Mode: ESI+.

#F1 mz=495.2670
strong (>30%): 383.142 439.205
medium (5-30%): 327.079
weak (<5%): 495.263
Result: Tentatively tris(4-tert-butylphenyl) phosphate, CC(C)(C)c1ccc(OP(=O)(Oc2ccc(C(C)(C)C)cc2)Oc2ccc(C(C)(C)C)cc2)cc1 (C30H39O4P, [M+H]+). Class: Organic phosphoric acids and derivatives. Estimated probability 0.53. Eluted at 900 s.
Peak assignments: m/z 327.079 C18H16O4P+ (C12H24 lost); m/z 383.142 C22H24O4P+ (C8H16 lost); m/z 439.205 C26H32O4P+ (C4H8 lost); m/z 495.263 C30H40O4P+ precursor
Structure candidates for C30H39O4P [M+H]+, most likely first: tris(4-tert-butylphenyl) phosphate, CC(C)(C)c1ccc(OP(=O)(Oc2ccc(C(C)(C)C)cc2)Oc2ccc(C(C)(C)C)cc2)cc1 0.53; Tris(tert-butylphenyl) phosphate, CC(C)(C)c1ccccc1OP(=O)(Oc1ccccc1C(C)(C)C)Oc1ccccc1C(C)(C)C 0.09; tris[4-(2-methylpropyl)phenyl] phosphate, CC(C)Cc1ccc(OP(=O)(Oc2ccc(CC(C)C)cc2)Oc2ccc(CC(C)C)cc2)cc1 0.06; none of these 0.32

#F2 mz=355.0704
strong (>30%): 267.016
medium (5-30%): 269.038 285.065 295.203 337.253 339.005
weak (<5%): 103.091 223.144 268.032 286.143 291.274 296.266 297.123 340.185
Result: Likely siloxane background ion. This scan alone may not settle the call. Estimated probability 0.93. Eluted at 908 s.

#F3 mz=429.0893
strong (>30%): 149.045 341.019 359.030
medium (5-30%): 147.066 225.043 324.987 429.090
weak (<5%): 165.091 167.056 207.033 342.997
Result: Likely siloxane background ion. Estimated probability 0.95. Eluted at 908 s.

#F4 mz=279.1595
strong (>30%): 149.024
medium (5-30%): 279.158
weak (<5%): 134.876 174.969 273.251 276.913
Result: C16H23O4+; most likely C16H22O4 as [M+H]+. No structure assigned. Class: Benzene and substituted derivatives. Estimated probability 0.78. Eluted at 908 s.
Peak assignments: m/z 149.024 C8H5O3+ (C8H18O lost); m/z 279.158 C16H23O4+ precursor
Structure candidates for C16H22O4 [M+H]+, most likely first: Dibutyl phthalate, CCCCOC(=O)c1ccccc1C(=O)OCCCC 0.30; Octyl hydrogen phthalate, CCCCCCCCOC(=O)c1ccccc1C(=O)O 0.07; Diisobutyl phthalate, CC(C)COC(=O)c1ccccc1C(=O)OCC(C)C 0.06; none of these 0.57

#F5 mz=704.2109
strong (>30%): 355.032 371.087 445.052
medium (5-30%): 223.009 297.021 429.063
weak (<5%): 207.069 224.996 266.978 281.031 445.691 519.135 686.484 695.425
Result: Likely siloxane background ion. This scan alone may not settle the call. Estimated probability 0.93. Eluted at 911 s.

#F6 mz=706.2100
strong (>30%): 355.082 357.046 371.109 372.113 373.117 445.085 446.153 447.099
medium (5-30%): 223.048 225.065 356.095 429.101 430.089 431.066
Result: Likely siloxane background ion. This scan alone may not settle the call. Estimated probability 0.93. Eluted at 913 s.

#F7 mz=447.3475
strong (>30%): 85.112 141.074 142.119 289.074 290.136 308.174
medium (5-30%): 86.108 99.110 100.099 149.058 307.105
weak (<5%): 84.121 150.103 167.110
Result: Best ion formula, uncertain: C28H47O4+. This scan alone may not settle the call. Some main peaks are unassigned, so the spectrum may be mixed. Eluted at 914 s.

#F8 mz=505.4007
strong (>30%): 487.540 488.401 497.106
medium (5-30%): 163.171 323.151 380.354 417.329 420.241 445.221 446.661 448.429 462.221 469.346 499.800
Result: Best ion formula, uncertain: C30H53N2O4+. This scan alone may not settle the call. Eluted at 914 s.

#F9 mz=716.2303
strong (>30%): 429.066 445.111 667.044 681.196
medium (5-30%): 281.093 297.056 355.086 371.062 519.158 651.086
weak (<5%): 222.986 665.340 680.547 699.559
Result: Likely siloxane background ion. This scan alone may not settle the call. Estimated probability 0.93. Eluted at 915 s.

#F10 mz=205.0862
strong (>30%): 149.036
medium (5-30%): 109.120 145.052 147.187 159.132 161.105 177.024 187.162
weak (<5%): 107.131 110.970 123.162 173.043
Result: Best ion formula, uncertain: C12H13O3+. This scan alone may not settle the call. Some main peaks are unassigned, so the spectrum may be mixed. Eluted at 922 s.

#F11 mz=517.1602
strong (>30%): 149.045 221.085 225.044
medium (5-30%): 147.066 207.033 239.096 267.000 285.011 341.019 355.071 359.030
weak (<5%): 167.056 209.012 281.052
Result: Likely siloxane background ion. Estimated probability 0.95. Eluted at 922 s.

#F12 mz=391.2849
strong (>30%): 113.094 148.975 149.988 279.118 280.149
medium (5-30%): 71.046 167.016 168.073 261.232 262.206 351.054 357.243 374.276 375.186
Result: Best ion formula, uncertain: C24H39O4+. This scan alone may not settle the call. Some main peaks are unassigned, so the spectrum may be mixed. Eluted at 925 s.

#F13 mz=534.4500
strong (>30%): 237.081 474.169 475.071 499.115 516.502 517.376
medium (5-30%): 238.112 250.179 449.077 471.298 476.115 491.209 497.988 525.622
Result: Best ion formula, uncertain: C33H60NO4+. This scan alone may not settle the call. Eluted at 931 s.

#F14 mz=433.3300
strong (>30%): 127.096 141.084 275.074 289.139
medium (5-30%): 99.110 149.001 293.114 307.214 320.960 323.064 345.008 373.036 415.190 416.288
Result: Best ion formula, uncertain: C27H45O4+. This scan alone may not settle the call. Some main peaks are unassigned, so the spectrum may be mixed. Eluted at 935 s.

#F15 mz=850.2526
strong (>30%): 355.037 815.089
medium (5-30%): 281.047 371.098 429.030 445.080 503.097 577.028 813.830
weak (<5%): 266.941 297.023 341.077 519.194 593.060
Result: Likely siloxane background ion. This scan alone may not settle the call. Estimated probability 0.93. Eluted at 938 s.

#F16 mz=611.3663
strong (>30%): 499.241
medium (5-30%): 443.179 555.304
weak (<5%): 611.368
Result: Best ion formula, uncertain: C40H52O3P+. Class: Benzene and substituted derivatives. Estimated probability 0.66. Eluted at 941 s.
Peak assignments: m/z 443.179 C28H28O3P+ (C12H24 lost); m/z 499.241 C32H36O3P+ (C8H16 lost); m/z 555.304 C36H44O3P+ (C4H8 lost); m/z 611.368 C40H52O3P+ precursor
Structure candidates for C40H51O3P [M+H]+, most likely first: CC(C)(C)c1ccc(OP(Oc2ccc(-c3ccccc3)cc2)Oc2ccc(C(C)(C)C)cc2C(C)(C)C)c(C(C)(C)C)c1 (in silico) 0.10; none of these 0.90

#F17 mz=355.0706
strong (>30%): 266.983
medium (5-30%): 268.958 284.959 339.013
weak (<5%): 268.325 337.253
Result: Likely siloxane background ion. This scan alone may not settle the call. Estimated probability 0.93. Eluted at 941 s.

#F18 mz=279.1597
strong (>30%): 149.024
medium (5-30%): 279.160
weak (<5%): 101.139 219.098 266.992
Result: C16H23O4+; most likely C16H22O4 as [M+H]+. No structure assigned. Class: Benzene and substituted derivatives. Estimated probability 0.82. Eluted at 944 s.
Peak assignments: m/z 149.024 C8H5O3+ (C8H18O lost); m/z 279.160 C16H23O4+ precursor
Structure candidates for C16H22O4 [M+H]+, most likely first: Octyl hydrogen phthalate, CCCCCCCCOC(=O)c1ccccc1C(=O)O 0.28; Dibutyl phthalate, CCCCOC(=O)c1ccccc1C(=O)OCCCC 0.06; Diisobutyl phthalate, CC(C)COC(=O)c1ccccc1C(=O)OCC(C)C 0.06; none of these 0.60

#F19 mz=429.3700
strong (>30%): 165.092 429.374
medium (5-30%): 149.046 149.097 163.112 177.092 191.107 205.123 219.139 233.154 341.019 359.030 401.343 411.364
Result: Low-mass fragments fit 165.092 C10H13O2+, 163.112 C11H15O+, 149.097 C10H13O+. Eluted at 945 s.

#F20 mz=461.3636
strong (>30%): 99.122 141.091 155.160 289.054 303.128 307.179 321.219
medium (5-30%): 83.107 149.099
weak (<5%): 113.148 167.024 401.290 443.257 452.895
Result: Best ion formula, uncertain: C29H49O4+. Some main peaks are unassigned, so the spectrum may be mixed. Eluted at 951 s.

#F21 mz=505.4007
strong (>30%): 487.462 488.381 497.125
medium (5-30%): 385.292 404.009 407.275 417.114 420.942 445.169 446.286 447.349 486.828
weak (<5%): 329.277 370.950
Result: Best ion formula, uncertain: C30H53N2O4+. This scan alone may not settle the call. Some main peaks are unassigned, so the spectrum may be mixed. Eluted at 954 s.

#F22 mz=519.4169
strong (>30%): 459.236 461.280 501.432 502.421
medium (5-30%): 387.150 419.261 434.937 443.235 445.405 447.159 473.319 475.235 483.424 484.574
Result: Best ion formula, uncertain: C31H55N2O4+. This scan alone may not settle the call. Eluted at 957 s.

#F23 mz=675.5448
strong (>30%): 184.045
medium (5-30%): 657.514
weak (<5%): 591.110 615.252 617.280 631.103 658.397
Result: Best ion formula, uncertain: C37H76N2O6P+. This scan alone may not settle the call. Eluted at 958 s.

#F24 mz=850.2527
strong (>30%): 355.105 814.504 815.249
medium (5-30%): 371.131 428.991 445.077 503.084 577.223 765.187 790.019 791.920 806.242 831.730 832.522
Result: Likely siloxane background ion. This scan alone may not settle the call. Estimated probability 0.93. Eluted at 960 s.

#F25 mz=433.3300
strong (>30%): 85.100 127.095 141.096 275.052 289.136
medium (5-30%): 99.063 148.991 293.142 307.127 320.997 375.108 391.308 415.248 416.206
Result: Best ion formula, uncertain: C27H45O4+. This scan alone may not settle the call. Some main peaks are unassigned, so the spectrum may be mixed. Eluted at 961 s.

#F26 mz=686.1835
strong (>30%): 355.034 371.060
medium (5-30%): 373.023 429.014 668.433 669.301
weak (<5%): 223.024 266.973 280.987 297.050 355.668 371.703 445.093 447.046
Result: Likely siloxane background ion. This scan alone may not settle the call. Estimated probability 0.93. Eluted at 966 s.

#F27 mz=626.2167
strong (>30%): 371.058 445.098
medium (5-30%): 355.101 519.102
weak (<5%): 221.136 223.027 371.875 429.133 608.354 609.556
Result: Likely siloxane background ion. This scan alone may not settle the call. Estimated probability 0.93. Eluted at 967 s.

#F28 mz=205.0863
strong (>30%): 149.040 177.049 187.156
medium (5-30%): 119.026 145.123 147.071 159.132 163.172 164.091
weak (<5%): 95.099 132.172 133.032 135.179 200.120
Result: Best ion formula, uncertain: C12H13O3+. This scan alone may not settle the call. Some main peaks are unassigned, so the spectrum may be mixed. Eluted at 968 s.

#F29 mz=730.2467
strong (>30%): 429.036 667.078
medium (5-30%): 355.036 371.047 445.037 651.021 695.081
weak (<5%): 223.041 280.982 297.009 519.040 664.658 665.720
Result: Likely siloxane background ion. This scan alone may not settle the call. Estimated probability 0.93. Eluted at 970 s.

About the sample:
Sample origin: Homo sapiens
Instrument: LTQ Velos ETD
Study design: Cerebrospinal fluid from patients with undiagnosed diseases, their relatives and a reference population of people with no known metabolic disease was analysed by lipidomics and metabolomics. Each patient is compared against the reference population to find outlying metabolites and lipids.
Sample: material: cerebrospinal fluid; clinical group: reference population, no known metabolic disease; method: LC-MS/MS lipidomics, positive mode
Title: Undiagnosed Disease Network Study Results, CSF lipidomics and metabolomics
